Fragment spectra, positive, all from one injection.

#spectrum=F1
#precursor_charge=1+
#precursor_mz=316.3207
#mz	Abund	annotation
53.037	22	C4H5+
55.040	7
55.055	6	C4H7+
56.048	12	C3H6N+
57.070	100	C4H9+
60.043	27	C2H6NO+
68.050	8	C4H6N+
70.064	100	C4H8N+
71.085	11	C5H11+
88.050	9
88.077	23	C4H10NO+
93.028	10
148.160	4
//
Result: Tentatively 2-[2-hydroxyethyl(pentadecyl)amino]ethanol, CCCCCCCCCCCCCCCN(CCO)CCO or a related isomer (C19H41NO2, [M+H]+). Class: Organonitrogen compounds. Estimated probability 0.54. Retention 2.4 min.
Possible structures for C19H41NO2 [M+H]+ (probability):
2-[2-hydroxyethyl(pentadecyl)amino]ethanol, CCCCCCCCCCCCCCCN(CCO)CCO (0.54)
other (0.46)

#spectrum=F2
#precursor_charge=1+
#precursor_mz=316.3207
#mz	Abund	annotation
55.041	25
55.055	31	C4H7+
57.069	30	C4H9+
58.064	41
60.042	17
62.056	9
68.049	12
70.064	100
72.079	13
82.978	25
88.076	15
96.857	11
131.032	7
210.034	11
//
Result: Composition C19H42NO2+; not identified further. Class: Fatty Acyls. A better scan would help confirm this. Estimated probability 0.91. Retention 2.4 min.

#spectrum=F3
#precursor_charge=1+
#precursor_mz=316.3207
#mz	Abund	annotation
55.051	25
57.070	100	C4H9+
58.072	8
68.045	13
70.066	34	C4H8N+
71.073	8
74.065	4
106.087	6	C4H12NO2+
120.059	6
156.147	2
//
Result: Tentatively 2-[2-hydroxyethyl(pentadecyl)amino]ethanol, CCCCCCCCCCCCCCCN(CCO)CCO or a related isomer (C19H41NO2, [M+H]+). Class: Organonitrogen compounds. Estimated probability 0.55. Retention 2.4 min.
Possible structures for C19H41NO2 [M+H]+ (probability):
2-[2-hydroxyethyl(pentadecyl)amino]ethanol, CCCCCCCCCCCCCCCN(CCO)CCO (0.55)
other (0.45)

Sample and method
Source: Antarctic bacteria
MS platform: Agilent QTOF
Study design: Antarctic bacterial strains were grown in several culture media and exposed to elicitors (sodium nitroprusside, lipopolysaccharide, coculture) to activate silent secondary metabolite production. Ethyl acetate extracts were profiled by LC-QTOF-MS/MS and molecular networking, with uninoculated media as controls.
Run details: medium: IMA
Study: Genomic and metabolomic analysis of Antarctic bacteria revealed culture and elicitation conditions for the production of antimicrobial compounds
Tags: Metabolome, Antarctic, Bacteria
